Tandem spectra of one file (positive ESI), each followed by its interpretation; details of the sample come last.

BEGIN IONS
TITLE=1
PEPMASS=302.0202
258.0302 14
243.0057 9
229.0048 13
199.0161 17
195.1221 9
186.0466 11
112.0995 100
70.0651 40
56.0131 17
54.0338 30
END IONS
Mass differences fit CO2 to 258.0302. Low-mass fragments fit 70.0651 C4H8N+, 56.0131 C2H2NO+, 54.0338 C3H4N+. Possible markers: 70.0651 (proline immonium).

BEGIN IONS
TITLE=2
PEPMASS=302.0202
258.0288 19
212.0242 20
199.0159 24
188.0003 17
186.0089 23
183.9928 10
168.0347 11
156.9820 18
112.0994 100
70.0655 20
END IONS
Mass differences fit CO2 to 258.0288. Low-mass fragments fit 70.0655 C4H8N+. Possible markers: 70.0655 (proline immonium).

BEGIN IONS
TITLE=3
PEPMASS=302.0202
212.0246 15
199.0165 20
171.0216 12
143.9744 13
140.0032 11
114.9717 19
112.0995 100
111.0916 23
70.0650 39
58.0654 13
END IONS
Low-mass fragments fit 70.0650 C4H8N+, 58.0654 C3H8N+. Possible markers: 70.0650 (proline immonium).

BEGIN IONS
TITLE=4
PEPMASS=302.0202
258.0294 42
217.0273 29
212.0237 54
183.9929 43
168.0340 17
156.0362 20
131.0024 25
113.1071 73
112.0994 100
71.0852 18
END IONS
Mass differences fit CO2 to 258.0294. Low-mass fragments fit 71.0852 C5H11+.

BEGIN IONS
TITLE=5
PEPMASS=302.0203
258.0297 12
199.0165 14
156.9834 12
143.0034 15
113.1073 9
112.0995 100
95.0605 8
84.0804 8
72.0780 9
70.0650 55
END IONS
Mass differences fit CO2 to 258.0297. Low-mass fragments fit 95.0605 C5H7N2+, 84.0804 C5H10N+, 70.0650 C4H8N+. Possible markers: 70.0650 (proline immonium).

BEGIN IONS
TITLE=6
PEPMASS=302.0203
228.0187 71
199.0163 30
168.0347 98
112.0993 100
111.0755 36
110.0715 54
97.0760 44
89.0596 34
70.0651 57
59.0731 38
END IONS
Mass differences fit C2H2O3 to 228.0187. Low-mass fragments fit 97.0760 C5H9N2+, 89.0596 C4H9O2+, 70.0651 C4H8N+. Possible markers: 89.0596 (polyethylene glycol unit), 70.0651 (proline immonium).

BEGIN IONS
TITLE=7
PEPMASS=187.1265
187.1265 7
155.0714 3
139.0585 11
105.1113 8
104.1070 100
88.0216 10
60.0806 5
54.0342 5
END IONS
Low-mass fragments fit 54.0342 C3H4N+.

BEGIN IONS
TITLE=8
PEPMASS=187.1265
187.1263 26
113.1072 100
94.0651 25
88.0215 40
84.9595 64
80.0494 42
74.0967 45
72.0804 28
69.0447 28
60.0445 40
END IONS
Low-mass fragments fit 113.1072 C6H13N2+, 74.0967 C4H12N+, 72.0804 C4H10N+, 69.0447 C3H5N2+.

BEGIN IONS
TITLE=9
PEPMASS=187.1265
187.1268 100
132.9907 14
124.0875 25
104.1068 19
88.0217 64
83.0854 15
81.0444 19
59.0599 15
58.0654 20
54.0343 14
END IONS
Low-mass fragments fit 83.0854 C6H11+, 59.0599 C2H7N2+, 58.0654 C3H8N+, 54.0343 C3H4N+.

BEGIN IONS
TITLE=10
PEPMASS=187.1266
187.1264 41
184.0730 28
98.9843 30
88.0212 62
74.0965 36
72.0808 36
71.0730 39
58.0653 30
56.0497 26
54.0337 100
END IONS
Low-mass fragments fit 74.0965 C4H12N+, 72.0808 C4H10N+, 58.0653 C3H8N+, 56.0497 C3H6N+, 54.0337 C3H4N+. Candidate ion formulas, none certain: C9H19N2S+, score 0.34.

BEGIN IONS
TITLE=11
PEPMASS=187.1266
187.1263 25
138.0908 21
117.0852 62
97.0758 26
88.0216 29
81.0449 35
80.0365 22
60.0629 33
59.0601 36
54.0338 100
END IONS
[M+H]+ of C9H18N2S; best candidate, uncertain: 3-cyclohexyl-1,1-dimethylthiourea, CN(C)C(=S)NC1CCCCC1. The call may need more than this one scan. (p = 0.51).
Possible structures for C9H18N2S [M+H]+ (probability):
3-cyclohexyl-1,1-dimethylthiourea, CN(C)C(=S)NC1CCCCC1: 0.51
something else: 0.49
Assigned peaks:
54.0338 = C3H4N+
59.0601 = C2H7N2+
81.0449 = C4H5N2+
88.0216 = C3H6NS+ loss of C6H13N
97.0758 = C5H9N2+ loss of C4H10S
187.1263 = C9H19N2S+ precursor

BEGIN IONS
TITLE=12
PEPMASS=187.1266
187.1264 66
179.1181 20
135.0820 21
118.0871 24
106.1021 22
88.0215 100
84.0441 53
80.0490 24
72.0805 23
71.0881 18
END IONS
Low-mass fragments fit 72.0805 C4H10N+.

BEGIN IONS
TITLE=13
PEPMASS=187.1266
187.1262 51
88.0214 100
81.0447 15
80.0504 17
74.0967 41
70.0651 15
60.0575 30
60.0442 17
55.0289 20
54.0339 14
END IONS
Low-mass fragments fit 74.0967 C4H12N+, 70.0651 C4H8N+, 55.0289 C2H3N2+, 54.0339 C3H4N+.

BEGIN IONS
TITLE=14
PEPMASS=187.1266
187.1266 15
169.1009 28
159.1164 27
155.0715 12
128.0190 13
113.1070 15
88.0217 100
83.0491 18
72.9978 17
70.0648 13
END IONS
Best ion formula, uncertain: C9H19N2S+. The call may need more than this one scan. (p = 0.65).
Possible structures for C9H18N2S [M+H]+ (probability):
3-cyclohexyl-1,1-dimethylthiourea, CN(C)C(=S)NC1CCCCC1: 0.34
something else: 0.66
Assigned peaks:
70.0648 = C4H8N+
88.0217 = C3H6NS+ loss of C6H13N
113.1070 = C6H13N2+ loss of C3H6S
187.1266 = C9H19N2S+ precursor

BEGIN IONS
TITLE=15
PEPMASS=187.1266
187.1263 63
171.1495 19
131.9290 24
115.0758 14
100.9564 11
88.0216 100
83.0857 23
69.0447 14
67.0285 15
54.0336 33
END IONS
Candidate ion formulas, none certain: C9H19N2S+, score 0.60. If right, neutral C9H18N2S, [M+H]+. If C9H19N2S+: peaks explained: 88.0216 C3H6NS+, 83.0857 C6H11+, 69.0447 C3H5N2+, 67.0285 C3H3N2+, 54.0336 C3H4N+.

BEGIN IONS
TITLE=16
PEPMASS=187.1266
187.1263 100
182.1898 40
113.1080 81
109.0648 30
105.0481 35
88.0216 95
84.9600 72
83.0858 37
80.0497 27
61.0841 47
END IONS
Low-mass fragments fit 113.1080 C6H13N2+, 83.0858 C6H11+.

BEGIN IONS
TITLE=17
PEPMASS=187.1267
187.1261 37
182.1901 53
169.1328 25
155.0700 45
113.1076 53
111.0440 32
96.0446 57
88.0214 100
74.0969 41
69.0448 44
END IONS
Low-mass fragments fit 113.1076 C6H13N2+, 74.0969 C4H12N+, 69.0448 C3H5N2+.

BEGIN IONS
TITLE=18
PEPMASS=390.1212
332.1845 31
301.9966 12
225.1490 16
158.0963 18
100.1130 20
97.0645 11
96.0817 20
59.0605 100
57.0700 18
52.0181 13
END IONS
Low-mass fragments fit 158.0963 C11H12N+, 59.0605 C2H7N2+, 57.0700 C4H9+, 52.0181 C3H2N+.

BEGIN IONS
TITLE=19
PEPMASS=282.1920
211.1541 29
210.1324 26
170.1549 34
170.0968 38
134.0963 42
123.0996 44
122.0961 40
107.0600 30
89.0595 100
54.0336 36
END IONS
Low-mass fragments fit 134.0963 C9H12N+, 122.0961 C8H12N+, 107.0600 C6H7N2+, 89.0595 C4H9O2+, 54.0336 C3H4N+. Possible markers: 89.0595 (polyethylene glycol unit).

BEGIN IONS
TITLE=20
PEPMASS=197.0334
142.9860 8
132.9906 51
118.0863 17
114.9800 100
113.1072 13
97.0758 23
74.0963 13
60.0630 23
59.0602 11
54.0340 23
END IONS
Low-mass fragments fit 59.0602 C2H7N2+, 54.0340 C3H4N+.

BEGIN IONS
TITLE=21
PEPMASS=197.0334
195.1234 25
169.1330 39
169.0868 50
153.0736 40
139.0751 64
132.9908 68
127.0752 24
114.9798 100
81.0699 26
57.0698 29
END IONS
No annotation.

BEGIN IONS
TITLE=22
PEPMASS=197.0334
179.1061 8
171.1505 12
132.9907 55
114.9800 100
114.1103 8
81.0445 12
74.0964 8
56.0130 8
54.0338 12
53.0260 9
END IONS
Low-mass fragments fit 56.0130 C2H2NO+, 54.0338 C3H4N+.

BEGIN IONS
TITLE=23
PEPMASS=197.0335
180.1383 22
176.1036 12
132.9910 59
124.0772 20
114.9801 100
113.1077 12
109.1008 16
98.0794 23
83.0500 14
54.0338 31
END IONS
Low-mass fragments fit 54.0338 C3H4N+.

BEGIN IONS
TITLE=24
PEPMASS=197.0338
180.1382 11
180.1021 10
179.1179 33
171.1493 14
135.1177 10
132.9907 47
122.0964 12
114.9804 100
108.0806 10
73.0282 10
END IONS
Low-mass fragments fit 73.0282 C3H5O2+.

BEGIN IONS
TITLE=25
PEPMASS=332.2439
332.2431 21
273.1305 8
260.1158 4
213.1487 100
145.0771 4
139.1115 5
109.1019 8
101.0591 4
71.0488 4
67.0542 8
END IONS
Candidate ion formulas, none certain: C17H34NO5+, score 0.62. If right, neutral C17H33NO5, [M+H]+. If C17H34NO5+: peaks explained: 213.1487 C12H21O3+, 139.1115 C9H15O+, 109.1019 C8H13+, 101.0591 C5H9O2+, 67.0542 C5H7+.

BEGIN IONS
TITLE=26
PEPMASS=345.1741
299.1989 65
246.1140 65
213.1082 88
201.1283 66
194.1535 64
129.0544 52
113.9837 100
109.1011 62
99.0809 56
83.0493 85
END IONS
Low-mass fragments fit 129.0544 C6H9O3+, 109.1011 C8H13+, 99.0809 C6H11O+, 83.0493 C5H7O+.

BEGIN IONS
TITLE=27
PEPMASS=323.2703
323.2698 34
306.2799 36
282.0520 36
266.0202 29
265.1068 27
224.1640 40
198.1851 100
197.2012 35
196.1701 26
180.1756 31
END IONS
Best ion formula, uncertain: C19H35N2O2+. (p = 0.57).
Assigned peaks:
196.1701 = C12H22NO+
197.2012 = C12H25N2+
198.1851 = C12H24NO+
224.1640 = C13H22NO2+ loss of C6H13N
323.2698 = C19H35N2O2+ precursor

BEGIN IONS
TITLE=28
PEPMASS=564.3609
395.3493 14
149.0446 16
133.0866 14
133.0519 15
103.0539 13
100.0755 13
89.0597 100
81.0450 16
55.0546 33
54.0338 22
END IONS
Best ion formula, uncertain: C24H54NO13+. (p = 0.77).
Assigned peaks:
55.0546 = C4H7+
89.0597 = C4H9O2+
103.0539 = C8H7+
133.0866 = C6H13O3+
149.0446 = C5H9O5+

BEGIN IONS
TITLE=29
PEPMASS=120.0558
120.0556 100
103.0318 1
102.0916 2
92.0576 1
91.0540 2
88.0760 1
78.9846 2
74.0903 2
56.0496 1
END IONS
Best ion formula, uncertain: C6H6N3+.

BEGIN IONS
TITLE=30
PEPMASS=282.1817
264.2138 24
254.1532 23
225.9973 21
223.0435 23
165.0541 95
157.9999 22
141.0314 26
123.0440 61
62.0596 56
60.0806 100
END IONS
Low-mass fragments fit 123.0440 C7H7O2+, 62.0596 C2H8NO+, 60.0806 C3H10N+.
